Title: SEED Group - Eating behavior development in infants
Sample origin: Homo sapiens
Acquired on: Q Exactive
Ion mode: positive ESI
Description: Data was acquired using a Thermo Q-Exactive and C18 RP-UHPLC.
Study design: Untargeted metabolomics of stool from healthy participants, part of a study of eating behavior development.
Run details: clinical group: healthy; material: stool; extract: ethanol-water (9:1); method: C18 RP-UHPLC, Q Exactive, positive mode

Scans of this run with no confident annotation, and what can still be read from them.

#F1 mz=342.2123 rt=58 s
"103.039","100" (C4H7O3+)
"89.060","65" (C4H9O2+)
"297.154","63" (C12H25O8+)
"133.086","39"
"87.044","25" (C4H7O2+)
"131.070","21" (C6H11O3+)
"177.112","21" (C8H17O4+)
"147.065","16" (C6H11O4+)
"175.097","13" (C8H15O4+)
"191.091","13"
"279.143","13" (C12H23O7+)
"269.160","10" (C11H25O7+)
"251.149","10" (C11H23O6+)
"342.209","9" (precursor)
"163.096","9" (C7H15O4+)
"239.087","8"
"301.125","7"
"103.075","7" (C5H11O2+)
"314.882","5"
"59.050","5" (C3H7O+)
"207.124","5" (C9H19O5+)
"151.034","5"
"70.065","4"
"235.118","4"
"165.112","4" (C7H17O4+)
"298.156","4"
"86.096","3"
"110.071","3"
-> [M+NH4]+ of C14H28O8; a weak lead is CCOC(=O)COCCOCCOCCOCCOCCO or something close to it. Estimated probability 0.51.
Candidates for C14H28O8 [M+NH4]+, with the chance of each: CCOC(=O)COCCOCCOCCOCCOCCO 0.42; something else 0.58

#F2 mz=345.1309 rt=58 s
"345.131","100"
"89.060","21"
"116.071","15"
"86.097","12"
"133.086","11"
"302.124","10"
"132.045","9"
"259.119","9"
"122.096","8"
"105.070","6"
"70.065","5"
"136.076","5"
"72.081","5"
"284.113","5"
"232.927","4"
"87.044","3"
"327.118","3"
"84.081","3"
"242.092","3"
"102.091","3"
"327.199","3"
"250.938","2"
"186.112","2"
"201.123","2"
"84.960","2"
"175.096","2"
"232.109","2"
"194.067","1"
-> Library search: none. Ranked ion formulas (unconfirmed): C14H21N2O8+, score 0.09. Losses from the precursor: HNCO to 302.124. Low-mass fragments fit 136.076 C8H10NO+, 122.096 C8H12N+, 116.071 C5H10NO2+, 105.070 C8H9+, 89.060 C4H9O2+, 87.044 C4H7O2+, 86.097 C5H12N+, 84.081 C5H10N+, 72.081 C4H10N+, 70.065 C4H8N+. Possible markers: 136.076 (tyrosine immonium), 89.060 (polyethylene glycol unit), 86.097 (leucine or isoleucine immonium).

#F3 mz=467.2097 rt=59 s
"467.209","100" (precursor)
"305.156","30" (C12H26NaO7+)
"188.071","4"
"229.155","2"
"120.081","2"
"86.096","2"
"359.128","2"
"136.076","1"
"306.160","1"
"166.086","1"
"428.189","1"
"391.192","1" (C16H32NaO9+)
"205.099","1"
"112.073","1"
"160.997","1"
"250.800","1"
"118.920","1"
"70.066","1"
"109.101","1"
"175.887","1"
-> Likely formula C18H36O12 ([M+Na]+, ion C18H36NaO12+). This scan alone may not settle the call. Estimated probability 0.70.
Candidates for C18H36O12 [M+Na]+, with the chance of each: OCCOCCOCCOCCOCCOCCOC1OC(CO)C(O)C(O)C1O (in silico) 0.10; something else 0.90

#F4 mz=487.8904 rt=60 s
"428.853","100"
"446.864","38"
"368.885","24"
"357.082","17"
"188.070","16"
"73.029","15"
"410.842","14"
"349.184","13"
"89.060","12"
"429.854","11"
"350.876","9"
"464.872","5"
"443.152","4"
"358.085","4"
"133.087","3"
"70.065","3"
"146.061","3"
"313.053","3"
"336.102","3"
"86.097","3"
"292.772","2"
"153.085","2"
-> Reads as inorganic or metal-containing ion. Estimated probability 0.80.

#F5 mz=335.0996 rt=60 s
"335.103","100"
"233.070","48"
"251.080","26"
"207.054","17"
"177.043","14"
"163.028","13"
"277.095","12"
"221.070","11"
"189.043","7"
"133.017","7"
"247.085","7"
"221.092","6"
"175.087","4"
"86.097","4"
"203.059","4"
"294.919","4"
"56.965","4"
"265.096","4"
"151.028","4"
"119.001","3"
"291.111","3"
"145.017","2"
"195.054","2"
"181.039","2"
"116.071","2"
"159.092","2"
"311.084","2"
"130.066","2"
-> Reads as metal adduct ion. Estimated probability 0.61.

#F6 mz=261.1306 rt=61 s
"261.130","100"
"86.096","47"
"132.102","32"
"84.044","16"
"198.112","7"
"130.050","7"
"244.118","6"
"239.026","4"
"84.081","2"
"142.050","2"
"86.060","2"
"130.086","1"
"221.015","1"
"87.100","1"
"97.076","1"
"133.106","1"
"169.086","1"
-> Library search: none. Formula: undetermined. Low-mass fragments fit 86.096 C5H12N+, 84.044 C4H6NO+. Possible markers: 86.096 (leucine or isoleucine immonium), 84.044 (glutamate or glutamine fragment).

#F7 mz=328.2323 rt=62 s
"89.060","100" (C4H9O2+)
"103.039","88" (C4H7O3+)
"133.086","52"
"283.175","29" (C12H27O7+)
"177.112","17" (C8H17O4+)
"103.075","16" (C5H11O2+)
"87.044","14" (C4H7O2+)
"265.128","13"
"297.154","8"
"147.065","8" (C6H11O4+)
"131.070","7" (C6H11O3+)
"59.050","7" (C3H7O+)
"90.063","6"
"163.096","6" (C7H15O4+)
"191.091","6"
"235.118","5"
"84.081","4"
"263.904","4"
"175.097","4"
"70.065","3"
"311.133","3"
"239.149","3"
"168.102","3"
"105.070","3"
"134.089","3"
"71.049","3"
"122.096","3"
"86.096","3"
-> Likely formula C14H30O7 ([M+NH4]+, ion C14H34NO7+). Class: Organooxygen compounds. Estimated probability 0.87.
Candidates for C14H30O7 [M+NH4]+, with the chance of each: CCOCCOCCOCCOCCOCCOCCO 0.38; CCC(O)COCCOCCOCCOCCOCCO 0.04; something else 0.58

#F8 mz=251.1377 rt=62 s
"251.139","100" (precursor)
"56.965","77"
"120.081","75" (C8H10N+)
"232.928","59"
"70.065","49" (C4H8N+)
"161.049","47"
"84.960","39"
"105.070","39" (C8H9+)
"87.044","37" (C4H7O2+)
"205.039","34"
"138.053","32"
"86.096","29" (C5H12N+)
"84.081","27" (C5H10N+)
"112.076","27" (C6H10NO+)
"89.060","26"
"154.084","26"
"72.081","23" (C4H10N+)
"207.185","21"
"201.006","19"
"97.991","18"
"206.117","18" (C12H16NO2+)
"223.049","17"
"176.938","17"
"178.087","15" (C10H12NO2+)
"179.059","15"
"188.108","15" (C12H14NO+)
"150.128","15" (C10H16N+)
"227.017","15"
-> Ion formula C13H19N2O3+; adduct and structure open. Class: Carboxylic acids and derivatives. This scan alone may not settle the call. Estimated probability 0.92.

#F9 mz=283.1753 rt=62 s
"89.060","100" (C4H9O2+ (*CCOCCO))
"266.138","81"
"133.086","44"
"105.070","28" (C8H9+)
"134.097","18"
"248.128","13"
"239.149","10" (C10H23O6+)
"177.113","7" (C8H17O4+ (*CCOCCOCCOCCO))
"57.070","7" (C4H9+)
"83.086","6" (C6H11+)
"69.070","5" (C5H9+)
"95.085","5" (C7H11+)
"71.086","4" (C5H11+)
"200.107","4"
"81.070","4" (C6H9+)
"260.044","4"
"121.101","4"
"135.117","4"
"149.132","4"
"85.101","3"
"97.101","3"
"109.101","3"
"107.085","3"
"71.049","3"
"84.960","3"
"86.097","3"
"84.081","3"
"87.044","3"
-> [M+H]+ of C12H26O7, probably Hexaethylene glycol, OCCOCCOCCOCCOCCOCCO. Class: Organooxygen compounds. Estimated probability 0.77.
Candidates for C12H26O7 [M+H]+, with the chance of each: Hexaethylene glycol, OCCOCCOCCOCCOCCOCCO 0.77; something else 0.23

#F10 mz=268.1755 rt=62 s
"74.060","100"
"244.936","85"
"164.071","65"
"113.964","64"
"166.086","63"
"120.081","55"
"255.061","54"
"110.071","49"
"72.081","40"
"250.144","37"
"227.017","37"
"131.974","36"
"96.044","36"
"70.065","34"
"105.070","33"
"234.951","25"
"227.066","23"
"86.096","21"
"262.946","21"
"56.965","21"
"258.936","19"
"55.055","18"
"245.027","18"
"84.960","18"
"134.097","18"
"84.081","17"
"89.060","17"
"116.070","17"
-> Tentative composition C11H26NO6+. This spectrum alone may not be enough to confirm it.

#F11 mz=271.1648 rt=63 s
"207.149","100" (C12H19N2O+)
"192.911","59"
"84.960","51"
"248.900","51"
"271.165","44" (precursor)
"82.065","38" (C5H8N+)
"86.096","32" (C5H12N+)
"220.906","32"
"266.911","31"
"210.921","25"
"84.081","21" (C5H10N+)
"174.900","20"
"128.144","20" (C8H18N+)
"105.070","18" (C8H9+)
"248.939","18"
"253.155","17" (C13H21N2O3+)
"225.159","17" (C12H21N2O2+)
"72.081","16" (C4H10N+)
"238.915","16"
"70.065","15" (C4H8N+)
"56.965","15"
"180.138","15" (C11H18NO+)
"116.071","14" (C5H10NO2+)
"236.127","11" (C13H18NO3+)
"128.107","11" (C7H14NO+)
"89.060","11" (C4H9O2+)
"95.086","11" (C7H11+)
"230.930","11"
-> Tentative composition C13H23N2O4+. Estimated probability 0.59.

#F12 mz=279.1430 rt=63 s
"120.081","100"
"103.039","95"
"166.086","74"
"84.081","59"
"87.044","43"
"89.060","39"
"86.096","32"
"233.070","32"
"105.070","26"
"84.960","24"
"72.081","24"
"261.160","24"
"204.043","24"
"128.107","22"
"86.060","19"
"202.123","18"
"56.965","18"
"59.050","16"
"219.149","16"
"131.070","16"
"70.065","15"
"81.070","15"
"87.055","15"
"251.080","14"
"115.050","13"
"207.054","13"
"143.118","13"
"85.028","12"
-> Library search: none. Formula: undetermined. Low-mass fragments fit 120.081 C8H10N+, 115.050 C4H7N2O2+, 105.070 C8H9+, 103.039 C4H7O3+, 89.060 C4H9O2+, 87.055 C3H7N2O+, 87.044 C4H7O2+, 86.096 C5H12N+, 86.060 C4H8NO+, 85.028 C4H5O2+, 84.081 C5H10N+, 81.070 C6H9+, 72.081 C4H10N+, 70.065 C4H8N+, 59.050 C3H7O+. Possible markers: 120.081 (phenylalanine immonium), 89.060 (polyethylene glycol unit), 86.096 (leucine or isoleucine immonium).

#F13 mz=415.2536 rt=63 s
"89.060","100" (C4H9O2+)
"133.086","51"
"378.871","14"
"177.112","11" (C8H17O4+)
"70.065","9"
"368.883","8"
"87.044","7" (C4H7O2+)
"175.148","6" (C13H19+)
"86.096","5"
"73.029","5" (C3H5O2+)
"396.884","3"
"72.081","3"
"119.085","3"
"371.229","2"
"188.071","2"
"131.070","2"
"155.082","2"
"350.876","2"
"84.081","2"
"116.071","2"
-> Likely Nonaethylene glycol, OCCOCCOCCOCCOCCOCCOCCOCCOCCO or a close isomer (C18H38O10, [M+H]+). Class: Organooxygen compounds. Estimated probability 0.77.
Candidates for C18H38O10 [M+H]+, with the chance of each: Nonaethylene glycol, OCCOCCOCCOCCOCCOCCOCCOCCOCCO 0.42; something else 0.58

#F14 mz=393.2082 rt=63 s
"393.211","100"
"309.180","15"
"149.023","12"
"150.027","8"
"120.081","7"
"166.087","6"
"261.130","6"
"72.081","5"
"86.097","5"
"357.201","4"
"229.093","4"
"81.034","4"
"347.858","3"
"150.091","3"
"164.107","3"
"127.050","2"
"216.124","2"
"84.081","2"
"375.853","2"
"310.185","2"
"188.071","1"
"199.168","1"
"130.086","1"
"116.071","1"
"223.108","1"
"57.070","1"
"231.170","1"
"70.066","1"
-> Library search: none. Formula: undetermined. Low-mass fragments fit 127.050 C5H7N2O2+, 120.081 C8H10N+, 116.071 C5H10NO2+, 86.097 C5H12N+, 84.081 C5H10N+, 81.034 C5H5O+, 72.081 C4H10N+, 70.066 C4H8N+, 57.070 C4H9+. Possible markers: 120.081 (phenylalanine immonium).

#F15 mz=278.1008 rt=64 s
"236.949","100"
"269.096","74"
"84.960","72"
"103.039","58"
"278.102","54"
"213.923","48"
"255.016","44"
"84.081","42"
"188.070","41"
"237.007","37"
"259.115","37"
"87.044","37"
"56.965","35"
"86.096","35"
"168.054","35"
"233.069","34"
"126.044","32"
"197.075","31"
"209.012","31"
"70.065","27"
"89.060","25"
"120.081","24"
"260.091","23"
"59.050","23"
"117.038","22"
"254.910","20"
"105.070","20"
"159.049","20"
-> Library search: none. Formula: undetermined. Losses from the precursor: H2O to 260.091. Low-mass fragments fit 120.081 C8H10N+, 105.070 C8H9+, 103.039 C4H7O3+, 89.060 C4H9O2+, 87.044 C4H7O2+, 86.096 C5H12N+, 84.081 C5H10N+, 70.065 C4H8N+, 59.050 C3H7O+. Possible markers: 120.081 (phenylalanine immonium), 89.060 (polyethylene glycol unit), 86.096 (leucine or isoleucine immonium).

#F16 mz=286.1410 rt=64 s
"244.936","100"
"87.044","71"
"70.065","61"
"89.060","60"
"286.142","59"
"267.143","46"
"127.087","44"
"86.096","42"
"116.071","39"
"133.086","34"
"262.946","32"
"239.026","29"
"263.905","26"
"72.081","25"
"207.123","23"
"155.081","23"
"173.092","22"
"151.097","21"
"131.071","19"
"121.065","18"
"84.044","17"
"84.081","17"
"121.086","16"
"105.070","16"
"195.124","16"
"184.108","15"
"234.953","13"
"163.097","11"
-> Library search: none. Formula: undetermined. Low-mass fragments fit 131.071 C6H11O3+, 121.086 C5H13O3+, 116.071 C5H10NO2+, 105.070 C8H9+, 89.060 C4H9O2+, 87.044 C4H7O2+, 86.096 C5H12N+, 84.081 C5H10N+, 84.044 C4H6NO+, 72.081 C4H10N+, 70.065 C4H8N+. Possible markers: 89.060 (polyethylene glycol unit), 86.096 (leucine or isoleucine immonium), 84.081 (lysine or pipecolate immonium).

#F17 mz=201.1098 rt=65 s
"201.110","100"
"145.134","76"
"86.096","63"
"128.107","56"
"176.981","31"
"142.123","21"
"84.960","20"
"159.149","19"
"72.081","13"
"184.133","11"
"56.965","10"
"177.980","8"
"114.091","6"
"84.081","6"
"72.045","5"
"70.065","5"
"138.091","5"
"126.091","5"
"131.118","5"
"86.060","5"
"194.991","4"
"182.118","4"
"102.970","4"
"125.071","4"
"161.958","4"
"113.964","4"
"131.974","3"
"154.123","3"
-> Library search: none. Formula: undetermined. Low-mass fragments fit 131.118 C6H15N2O+, 84.081 C5H10N+, 72.081 C4H10N+, 70.065 C4H8N+.

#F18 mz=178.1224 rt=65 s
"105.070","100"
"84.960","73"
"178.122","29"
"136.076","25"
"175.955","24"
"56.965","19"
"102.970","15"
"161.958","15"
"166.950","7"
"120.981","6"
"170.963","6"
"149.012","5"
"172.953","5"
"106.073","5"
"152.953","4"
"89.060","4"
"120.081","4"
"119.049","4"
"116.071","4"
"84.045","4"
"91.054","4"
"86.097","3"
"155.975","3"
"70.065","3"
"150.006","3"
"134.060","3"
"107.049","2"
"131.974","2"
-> Likely formula C11H15NO ([M+H]+, ion C11H16NO+).

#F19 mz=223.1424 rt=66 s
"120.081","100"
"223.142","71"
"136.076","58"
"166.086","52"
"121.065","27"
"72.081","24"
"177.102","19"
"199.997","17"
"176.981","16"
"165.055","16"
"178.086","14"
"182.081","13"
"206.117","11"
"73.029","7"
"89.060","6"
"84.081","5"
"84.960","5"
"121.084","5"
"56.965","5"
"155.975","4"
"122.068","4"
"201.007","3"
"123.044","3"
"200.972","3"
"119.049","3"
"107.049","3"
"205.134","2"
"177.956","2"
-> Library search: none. Formula: undetermined. Low-mass fragments fit 120.081 C8H10N+, 89.060 C4H9O2+, 84.081 C5H10N+, 73.029 C3H5O2+, 72.081 C4H10N+. Possible markers: 120.081 (phenylalanine immonium).
